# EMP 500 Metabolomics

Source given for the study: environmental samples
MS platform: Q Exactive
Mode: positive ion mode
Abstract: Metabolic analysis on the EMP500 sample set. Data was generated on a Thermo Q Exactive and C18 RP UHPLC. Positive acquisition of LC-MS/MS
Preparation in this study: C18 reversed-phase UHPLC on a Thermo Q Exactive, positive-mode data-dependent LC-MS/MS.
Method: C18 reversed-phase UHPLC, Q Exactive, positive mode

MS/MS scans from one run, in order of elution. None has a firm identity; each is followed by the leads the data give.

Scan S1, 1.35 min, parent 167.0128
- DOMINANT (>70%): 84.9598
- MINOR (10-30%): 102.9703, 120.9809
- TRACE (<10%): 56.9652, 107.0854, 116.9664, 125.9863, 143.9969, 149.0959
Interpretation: Reads as calcium adduct ion (CaC5H7N2O2+).

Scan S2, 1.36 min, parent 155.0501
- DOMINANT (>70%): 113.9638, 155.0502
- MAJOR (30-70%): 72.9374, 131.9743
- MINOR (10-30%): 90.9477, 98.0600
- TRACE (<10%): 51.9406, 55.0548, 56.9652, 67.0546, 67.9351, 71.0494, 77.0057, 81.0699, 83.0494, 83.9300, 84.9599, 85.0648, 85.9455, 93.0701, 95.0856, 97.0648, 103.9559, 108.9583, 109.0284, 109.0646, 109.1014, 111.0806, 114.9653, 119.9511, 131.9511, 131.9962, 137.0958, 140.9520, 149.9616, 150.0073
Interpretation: Composition C6H12NaOS+; not identified further. Another ion of the same compound would help confirm this. Some main peaks are unassigned, so the spectrum may be mixed.

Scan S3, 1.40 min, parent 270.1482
- DOMINANT (>70%): 270.1486 [precursor]
- MAJOR (30-70%): 252.1383 [C17H18NO+ loss of H2O]
- MINOR (10-30%): 226.1220 [C15H16NO+ loss of C2H4O], 247.0308
- TRACE (<10%): 55.0549 [C4H7+], 76.0314, 80.9482, 84.9600, 97.1010 [C7H13+], 100.0756 [C5H10NO+], 122.0192, 145.0671, 161.0993, 201.1389, 211.0382, 212.1068 [C14H14NO+ loss of C3H6O], 223.1350, 224.1443 [C16H18N+ loss of CH2O2], 224.8451, 225.0974, 242.8567, 253.1411, 265.0415
Interpretation: Tentative composition C17H20NO2+.

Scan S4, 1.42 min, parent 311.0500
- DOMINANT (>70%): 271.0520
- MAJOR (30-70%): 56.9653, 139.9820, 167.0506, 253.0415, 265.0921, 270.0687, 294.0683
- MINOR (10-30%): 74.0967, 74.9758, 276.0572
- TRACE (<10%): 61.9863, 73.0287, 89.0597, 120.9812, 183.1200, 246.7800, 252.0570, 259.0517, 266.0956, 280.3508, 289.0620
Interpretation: Fragments with one fitting formula: 89.0597 C4H9O2+, 74.0967 C4H12N+.

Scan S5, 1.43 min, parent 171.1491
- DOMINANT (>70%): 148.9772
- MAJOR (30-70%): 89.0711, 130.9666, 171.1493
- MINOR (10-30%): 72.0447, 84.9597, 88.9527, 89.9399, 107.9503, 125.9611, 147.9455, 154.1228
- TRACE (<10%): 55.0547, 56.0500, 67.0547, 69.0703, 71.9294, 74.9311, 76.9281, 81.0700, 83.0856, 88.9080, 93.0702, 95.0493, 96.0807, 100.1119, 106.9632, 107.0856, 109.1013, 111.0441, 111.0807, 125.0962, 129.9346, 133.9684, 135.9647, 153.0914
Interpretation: Tentative composition C9H19N2O+. Some main peaks are unassigned, so the spectrum may be mixed.

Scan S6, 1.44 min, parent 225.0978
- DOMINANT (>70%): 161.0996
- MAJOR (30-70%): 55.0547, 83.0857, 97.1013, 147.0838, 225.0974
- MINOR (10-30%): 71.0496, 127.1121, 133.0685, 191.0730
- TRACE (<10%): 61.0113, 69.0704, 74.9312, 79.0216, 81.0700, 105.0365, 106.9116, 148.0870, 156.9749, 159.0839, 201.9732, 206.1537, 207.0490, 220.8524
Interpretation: Fragments with one fitting formula: 71.0496 C4H7O+, 55.0547 C4H7+. Formula candidates: C9H21O2S2+ 0.22.

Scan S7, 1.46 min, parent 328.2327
- DOMINANT (>70%): 89.0598 [C4H9O2+], 133.0860 [C6H13O3+], 259.0524, 283.1748 [C12H27O7+ loss of C2H7N]
- MAJOR (30-70%): 241.0419
- MINOR (10-30%): 56.9653, 177.1124 [C8H17O4+], 264.0574, 282.0679, 283.0513
- TRACE (<10%): 56.9886, 68.0984, 73.0652, 74.9756, 87.0444, 134.0894, 177.0801, 195.1232, 211.0369, 223.0320, 239.1480, 247.1191, 248.1223, 265.0414, 271.0515, 277.0638, 284.1779, 328.2320 [precursor]
Interpretation: Ion C14H34NO7+, likely [M+NH4]+ of C14H30O7; structure open. Likely class: Organooxygen compounds. This scan alone may not settle the call.
Ranked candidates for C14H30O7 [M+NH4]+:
CCOCCOCCOCCOCCOCCOCCO 0.31
CCC(O)COCCOCCOCCOCCOCCO 0.03
not listed 0.66

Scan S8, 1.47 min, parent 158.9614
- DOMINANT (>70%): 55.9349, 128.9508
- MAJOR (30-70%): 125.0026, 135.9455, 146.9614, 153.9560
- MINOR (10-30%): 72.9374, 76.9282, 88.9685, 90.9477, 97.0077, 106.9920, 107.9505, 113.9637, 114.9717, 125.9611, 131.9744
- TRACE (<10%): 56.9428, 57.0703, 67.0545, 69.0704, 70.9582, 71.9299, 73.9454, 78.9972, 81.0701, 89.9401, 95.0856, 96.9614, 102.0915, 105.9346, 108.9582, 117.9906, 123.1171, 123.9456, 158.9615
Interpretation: Reads as inorganic or metal-containing ion.

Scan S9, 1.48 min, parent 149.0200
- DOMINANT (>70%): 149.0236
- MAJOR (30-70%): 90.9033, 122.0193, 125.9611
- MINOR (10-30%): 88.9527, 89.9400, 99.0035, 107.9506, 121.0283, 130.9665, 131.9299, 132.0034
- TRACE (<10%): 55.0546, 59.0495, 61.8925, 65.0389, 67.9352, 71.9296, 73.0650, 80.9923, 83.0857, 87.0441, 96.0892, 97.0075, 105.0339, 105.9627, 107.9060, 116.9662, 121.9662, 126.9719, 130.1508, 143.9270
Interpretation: Reads as inorganic or metal-containing ion.

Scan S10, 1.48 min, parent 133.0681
- DOMINANT (>70%): 133.0682 [precursor]
- MINOR (10-30%): 62.9903 [CH3OS+ loss of C5H10], 77.0058 [C2H5OS+ loss of C4H8], 83.0857 [C6H11+ loss of H2OS]
- TRACE (<10%): 55.0547 [C4H7+ loss of C2H6OS], 58.9954 [C2H3S+ loss of C4H10O], 69.0701, 71.0858 [C5H11+ loss of CH2OS], 73.0109 [C3H5S+ loss of C3H8O], 74.9311, 81.0701 [C6H9+ loss of H4OS], 91.0212 [C3H7OS+ loss of C3H6]
Interpretation: Ion C6H13OS+, likely [M+H]+ of C6H12OS; structure open.
Ranked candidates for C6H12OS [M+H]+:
1-sulfinylhexane, CCCCCC=S=O 0.37
3-methyl-1-sulfinylpentane, CCC(C)CC=S=O 0.14
not listed 0.49

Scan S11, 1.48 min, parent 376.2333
- DOMINANT (>70%): 102.0914 [C5H12NO+]
- MAJOR (30-70%): 211.0379, 376.2335 [precursor]
- MINOR (10-30%): 116.1071 [C6H14NO+], 123.1171 [C9H15+]
- TRACE (<10%): 62.0604, 81.0700 [C6H9+], 133.1246, 184.1693, 186.9236, 204.9334, 222.9438, 246.7596, 361.4140, 371.0012
Interpretation: Tentative composition C18H34NO7+.

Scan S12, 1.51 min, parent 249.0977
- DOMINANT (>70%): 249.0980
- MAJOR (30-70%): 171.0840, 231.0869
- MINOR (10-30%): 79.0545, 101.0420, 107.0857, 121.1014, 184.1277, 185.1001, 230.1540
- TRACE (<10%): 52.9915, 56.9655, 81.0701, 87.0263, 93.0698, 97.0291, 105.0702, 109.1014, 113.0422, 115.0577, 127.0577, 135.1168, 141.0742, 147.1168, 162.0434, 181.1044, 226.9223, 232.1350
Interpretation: Precursor loses H2O to 231.0869. Formula candidates: C11H21O2S2+ 0.59. If C11H21O2S2+: peaks explained: 231.0869 C11H19OS2+, 185.1001 C10H17OS+, 181.1044 C11H17S+, 171.0840 C9H15OS+, 147.1168 C11H15+, 141.0742 C8H13S+, 135.1168 C10H15+, 127.0577 C7H11S+, 121.1014 C9H13+, 115.0577 C6H11S+, 113.0422 C6H9S+, 109.1014 C8H13+, 107.0857 C8H11+, 105.0702 C8H9+, 101.0420 C5H9S+, 97.0291 C5H5O2+, 93.0698 C7H9+, 87.0263 C4H7S+, 81.0701 C6H9+, 79.0545 C6H7+.

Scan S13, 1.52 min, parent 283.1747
- DOMINANT (>70%): 89.0598 [C4H9O2+]
- MAJOR (30-70%): 133.0860 [C6H13O3+]
- MINOR (10-30%): 159.0838, 226.1229, 237.0980, 240.1372
- TRACE (<10%): 73.0291, 74.9311, 81.0701 [C6H9+], 87.0443, 90.0627, 95.0854, 100.0246, 107.0852, 109.1011, 118.0352, 122.0191, 123.1168, 141.0733, 142.0880, 145.0679, 160.0876, 173.0999, 177.1125 [C8H17O4+], 195.1221, 213.1171, 238.1016, 239.1496 [C10H23O6+ loss of C2H4O], 241.0416, 243.0034, 259.0518, 260.0792, 261.0126, 266.1530, 278.0913, 283.1746 [precursor]
Interpretation: Tentatively Hexaethylene glycol, OCCOCCOCCOCCOCCOCCO (C12H26O7, [M+H]+). Likely class: Organooxygen compounds.
Ranked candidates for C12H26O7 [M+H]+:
Hexaethylene glycol, OCCOCCOCCOCCOCCOCCO 0.62
not listed 0.38

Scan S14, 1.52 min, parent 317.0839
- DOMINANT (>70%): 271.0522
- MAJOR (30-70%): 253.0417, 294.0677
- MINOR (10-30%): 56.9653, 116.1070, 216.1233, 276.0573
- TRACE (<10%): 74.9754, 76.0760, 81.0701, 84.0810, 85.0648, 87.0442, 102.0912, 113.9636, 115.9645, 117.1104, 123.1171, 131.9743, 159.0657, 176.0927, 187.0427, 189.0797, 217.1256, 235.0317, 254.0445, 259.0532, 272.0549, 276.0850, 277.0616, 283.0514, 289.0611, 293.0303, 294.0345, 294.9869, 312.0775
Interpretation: Fragments with one fitting formula: 87.0442 C4H7O2+.

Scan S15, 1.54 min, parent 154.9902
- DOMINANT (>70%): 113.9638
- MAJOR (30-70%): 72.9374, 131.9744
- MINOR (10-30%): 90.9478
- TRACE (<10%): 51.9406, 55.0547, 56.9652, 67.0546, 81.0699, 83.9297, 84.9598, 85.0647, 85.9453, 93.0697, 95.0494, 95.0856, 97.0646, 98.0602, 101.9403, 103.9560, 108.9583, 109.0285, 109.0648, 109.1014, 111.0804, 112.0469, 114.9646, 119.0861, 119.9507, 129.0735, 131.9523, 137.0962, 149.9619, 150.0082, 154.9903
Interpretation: Reads as inorganic or metal-containing ion.

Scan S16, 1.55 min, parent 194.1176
- DOMINANT (>70%): 194.1177 [precursor]
- MAJOR (30-70%): 135.0441 [C8H7O2+ loss of C3H9N]
- MINOR (10-30%): 58.0656 [C3H8N+]
- TRACE (<10%): 59.0497, 59.0735, 89.0598, 107.0491 [C7H7O+ loss of C4H9NO], 136.0474, 147.0842, 148.0880, 149.0798, 170.9726, 175.0788
Interpretation: Ion C11H16NO2+, likely [M]+ of C11H16NO2; structure open.
Ranked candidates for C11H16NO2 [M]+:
(4-carboxyphenyl)methyl-trimethylazanium, C[N+](C)(C)Cc1ccc(C(=O)O)cc1 0.57
(3-carboxyphenyl)methyl-trimethylazanium, C[N+](C)(C)Cc1cccc(C(=O)O)c1 0.06
not listed 0.37
